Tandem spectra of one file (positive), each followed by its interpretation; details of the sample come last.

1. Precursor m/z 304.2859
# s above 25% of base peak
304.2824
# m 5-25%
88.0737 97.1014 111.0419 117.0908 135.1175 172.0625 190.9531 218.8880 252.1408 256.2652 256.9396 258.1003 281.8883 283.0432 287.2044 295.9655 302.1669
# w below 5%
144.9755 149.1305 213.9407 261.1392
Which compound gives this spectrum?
Ion formula probably C17H38NO3+. This scan alone may not settle the call. Observed at 3.3 min.

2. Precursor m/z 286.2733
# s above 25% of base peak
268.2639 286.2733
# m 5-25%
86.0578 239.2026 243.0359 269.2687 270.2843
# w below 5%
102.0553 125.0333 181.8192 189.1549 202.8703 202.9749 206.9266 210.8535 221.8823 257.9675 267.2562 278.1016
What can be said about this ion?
Ion formula C17H36NO2+; adduct and structure open. This scan alone may not settle the call. Observed at 3.4 min.
Peaks: 268.2639: C17H34NO+ (loss of H2O); 286.2733: C17H36NO2+ (precursor)

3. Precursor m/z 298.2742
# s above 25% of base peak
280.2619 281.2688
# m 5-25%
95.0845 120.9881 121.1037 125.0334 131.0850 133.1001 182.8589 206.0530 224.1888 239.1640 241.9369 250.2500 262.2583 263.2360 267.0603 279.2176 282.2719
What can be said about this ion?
Ion formula C18H36NO2+; adduct and structure open. Observed at 3.4 min.

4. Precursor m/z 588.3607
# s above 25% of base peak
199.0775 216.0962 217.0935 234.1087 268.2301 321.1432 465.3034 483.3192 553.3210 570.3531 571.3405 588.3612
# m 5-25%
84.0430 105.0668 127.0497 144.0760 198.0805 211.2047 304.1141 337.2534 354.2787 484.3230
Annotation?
Ion C27H50N5O9+, likely [M+H]+ of C27H49N5O9; structure open. Observed at 3.4 min.
Peaks: 127.0497: C5H7N2O2+; 144.0760: C5H10N3O2+; 211.2047: C14H27O+; 216.0962: C8H14N3O4+; 217.0935: C7H13N4O4+; 234.1087: C8H16N3O5+; 304.1141: C11H18N3O7+; 321.1432: C16H21N2O5+; 337.2534: C24H33O+; 354.2787: C24H36NO+; 483.3192: C24H43N4O6+; 553.3210: C27H45N4O8+ (loss of H2O + NH3); 588.3612: C27H50N5O9+ (precursor)
Chance of each structure for C27H49N5O9 [M+H]+: 0.10 CCCCCCCCCCCCCC(=O)NCC(=O)NC(CO)C(=O)NC(CCC(N)=O)C(=O)NC(CO)C(=O)O (in silico); 0.90 other

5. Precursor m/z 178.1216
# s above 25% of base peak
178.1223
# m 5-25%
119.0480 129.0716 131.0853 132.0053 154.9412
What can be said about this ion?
Ion formula probably C11H16NO+. This scan alone may not settle the call. Observed at 3.5 min.
Peaks: 119.0480: C8H7O+ (loss of C3H9N); 131.0853: C10H11+ (loss of CH5NO); 178.1223: C11H16NO+ (precursor)

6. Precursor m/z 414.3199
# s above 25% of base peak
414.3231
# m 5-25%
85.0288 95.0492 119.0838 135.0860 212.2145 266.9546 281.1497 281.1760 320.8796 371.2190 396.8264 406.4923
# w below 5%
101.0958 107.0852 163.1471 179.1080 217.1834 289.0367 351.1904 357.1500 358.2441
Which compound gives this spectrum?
Small ions: 163.1471 C12H19+, 107.0852 C8H11+, 95.0492 C6H7O+, 85.0288 C4H5O2+. Observed at 3.5 min.

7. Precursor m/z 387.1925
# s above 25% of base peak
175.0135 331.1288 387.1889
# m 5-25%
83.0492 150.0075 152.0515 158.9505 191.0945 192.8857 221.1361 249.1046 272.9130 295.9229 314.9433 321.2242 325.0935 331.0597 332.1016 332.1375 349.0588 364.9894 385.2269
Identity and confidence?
Ion formula probably C21H27N2O5+. Observed at 3.5 min.
Peaks: 83.0492: C5H7O+; 331.1288: C17H19N2O5+ (loss of C4H8); 332.1375: C17H20N2O5+•; 387.1889: C21H27N2O5+ (precursor)

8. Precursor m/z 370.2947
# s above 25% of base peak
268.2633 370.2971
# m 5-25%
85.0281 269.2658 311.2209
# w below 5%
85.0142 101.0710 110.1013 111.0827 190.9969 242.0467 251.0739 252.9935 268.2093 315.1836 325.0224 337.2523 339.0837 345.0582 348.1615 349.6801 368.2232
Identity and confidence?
Losses from the precursor: C3H9N to 311.2209. Small ions: 101.0710 C4H9N2O+, 85.0281 C4H5O2+. Tentative formulas, best first: C21H40NO4+ (score 0.11, explains 29%). Observed at 3.5 min.

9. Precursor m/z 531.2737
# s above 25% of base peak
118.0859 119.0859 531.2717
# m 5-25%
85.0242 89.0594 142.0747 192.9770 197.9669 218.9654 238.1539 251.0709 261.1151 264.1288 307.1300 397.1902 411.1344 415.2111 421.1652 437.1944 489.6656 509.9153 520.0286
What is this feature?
Small ions: 119.0859 C9H11+, 118.0859 C5H12NO2+, 89.0594 C4H9O2+. Observed at 3.6 min.

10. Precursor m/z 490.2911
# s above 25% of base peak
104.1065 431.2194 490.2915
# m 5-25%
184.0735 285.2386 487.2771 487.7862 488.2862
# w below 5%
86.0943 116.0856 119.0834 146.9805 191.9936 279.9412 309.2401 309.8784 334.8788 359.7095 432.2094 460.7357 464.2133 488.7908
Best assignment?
Ion formula C22H46NNaO7P+; adduct and structure open. Observed at 3.6 min.

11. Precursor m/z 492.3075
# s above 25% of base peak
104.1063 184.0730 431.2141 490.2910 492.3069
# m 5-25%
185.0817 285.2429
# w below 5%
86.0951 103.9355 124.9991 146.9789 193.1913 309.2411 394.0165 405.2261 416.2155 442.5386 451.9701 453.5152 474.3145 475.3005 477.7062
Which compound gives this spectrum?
A weak lead: LPC 16:2, C24H46NO7P, [M+H]+. Observed at 3.6 min.
Peaks: 104.1063: C5H14NO+; 184.0730: C5H15NO4P+; 285.2429: C17H33O3+; 309.2411: C19H33O3+; 492.3069: C24H47NO7P+ (precursor)

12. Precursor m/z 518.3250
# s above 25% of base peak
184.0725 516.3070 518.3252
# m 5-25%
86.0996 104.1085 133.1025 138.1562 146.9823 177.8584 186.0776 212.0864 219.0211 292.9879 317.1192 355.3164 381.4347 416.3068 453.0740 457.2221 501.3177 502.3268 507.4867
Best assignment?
Ion C26H49NO7P+, likely [M+H]+ of C26H48NO7P; structure open. Observed at 3.8 min.

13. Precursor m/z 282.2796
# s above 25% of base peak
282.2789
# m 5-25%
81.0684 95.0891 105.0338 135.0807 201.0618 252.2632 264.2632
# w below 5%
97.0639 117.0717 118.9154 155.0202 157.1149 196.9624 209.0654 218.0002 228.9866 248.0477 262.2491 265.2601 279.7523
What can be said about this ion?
Ion formula probably C18H36NO+. Observed at 3.8 min.

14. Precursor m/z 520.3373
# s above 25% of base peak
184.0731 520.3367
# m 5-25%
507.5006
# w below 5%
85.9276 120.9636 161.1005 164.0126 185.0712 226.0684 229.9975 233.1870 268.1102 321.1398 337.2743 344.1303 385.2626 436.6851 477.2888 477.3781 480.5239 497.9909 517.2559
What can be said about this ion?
A weak lead: LPC 18:2, C26H50NO7P, [M+H]+. Observed at 4.0 min.
Peaks: 184.0731: C5H15NO4P+; 520.3367: C26H51NO7P+ (precursor)

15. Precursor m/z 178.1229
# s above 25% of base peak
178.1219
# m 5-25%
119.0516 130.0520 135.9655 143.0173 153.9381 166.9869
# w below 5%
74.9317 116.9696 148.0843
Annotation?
Ion formula C11H16NO+; adduct and structure open. This scan alone may not settle the call. Observed at 4.0 min.

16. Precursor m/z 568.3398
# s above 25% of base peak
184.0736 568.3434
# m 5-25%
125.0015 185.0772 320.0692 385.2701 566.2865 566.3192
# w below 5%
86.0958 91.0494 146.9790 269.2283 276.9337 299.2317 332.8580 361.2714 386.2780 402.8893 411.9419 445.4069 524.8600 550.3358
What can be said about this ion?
A weak lead: LPC 22:6, C30H50NO7P, [M+H]+. This scan alone may not settle the call. Observed at 4.0 min.
Peaks: 184.0736: C5H15NO4P+; 385.2701: C18H42O6P+; 568.3434: C30H51NO7P+ (precursor)

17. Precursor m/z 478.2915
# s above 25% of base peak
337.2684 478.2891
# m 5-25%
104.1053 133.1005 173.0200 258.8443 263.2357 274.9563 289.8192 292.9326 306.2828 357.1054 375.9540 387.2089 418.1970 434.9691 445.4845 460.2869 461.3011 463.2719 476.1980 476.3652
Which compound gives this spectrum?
Ion formula probably C23H45NO7P+. Observed at 4.1 min.

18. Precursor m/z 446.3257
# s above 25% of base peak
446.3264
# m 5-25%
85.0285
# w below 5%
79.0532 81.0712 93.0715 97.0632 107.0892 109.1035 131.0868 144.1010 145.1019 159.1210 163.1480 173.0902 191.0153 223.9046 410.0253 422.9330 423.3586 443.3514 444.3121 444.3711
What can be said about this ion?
Ion formula C27H44NO4+; adduct and structure open. Observed at 4.1 min.

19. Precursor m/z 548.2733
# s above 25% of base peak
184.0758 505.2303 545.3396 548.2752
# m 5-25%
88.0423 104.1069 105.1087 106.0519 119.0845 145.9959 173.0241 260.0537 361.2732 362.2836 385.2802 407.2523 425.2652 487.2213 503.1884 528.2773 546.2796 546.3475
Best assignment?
Ion formula probably C27H44NNaO7P+. Another ion of the same compound would help confirm this. Observed at 4.1 min.
Peaks: 104.1069: C5H14NO+; 119.0845: C9H11+; 184.0758: C12H10NO+; 361.2732: C23H37O3+; 362.2836: C26H36N+; 487.2213: C25H37NaO6P+ (loss of C2H7NO); 505.2303: C25H39NaO7P+ (loss of C2H5N); 548.2752: C27H44NNaO7P+ (precursor)

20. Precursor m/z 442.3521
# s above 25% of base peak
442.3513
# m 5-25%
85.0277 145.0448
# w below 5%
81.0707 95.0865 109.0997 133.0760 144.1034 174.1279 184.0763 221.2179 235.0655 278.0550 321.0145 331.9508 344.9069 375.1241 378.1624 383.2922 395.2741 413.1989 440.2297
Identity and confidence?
Small ions: 174.1279 C12H16N+, 133.0760 C8H9N2+, 85.0277 C4H5O2+. Observed at 4.1 min.

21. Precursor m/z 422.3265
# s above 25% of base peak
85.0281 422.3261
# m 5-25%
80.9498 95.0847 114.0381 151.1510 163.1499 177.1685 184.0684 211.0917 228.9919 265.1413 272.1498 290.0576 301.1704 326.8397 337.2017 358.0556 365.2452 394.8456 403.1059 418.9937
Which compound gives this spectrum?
Ion formula probably C25H44NO4+. Observed at 4.1 min.

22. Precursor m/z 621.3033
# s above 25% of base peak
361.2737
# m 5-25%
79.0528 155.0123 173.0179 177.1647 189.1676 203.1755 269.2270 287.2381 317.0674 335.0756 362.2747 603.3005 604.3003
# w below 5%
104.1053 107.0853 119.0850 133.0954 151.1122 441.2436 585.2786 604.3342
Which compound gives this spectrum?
A weak lead: LPI 20:4, C29H49O12P, [M+H]+. This scan alone may not settle the call. Observed at 4.1 min.
Peaks: 269.2270: C20H29+; 335.0756: C16H15O8+; 361.2737: C23H37O3+

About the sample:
MS platform: maXis
Run type: pooled QC
Title: CalTech murine model autism study
Accession: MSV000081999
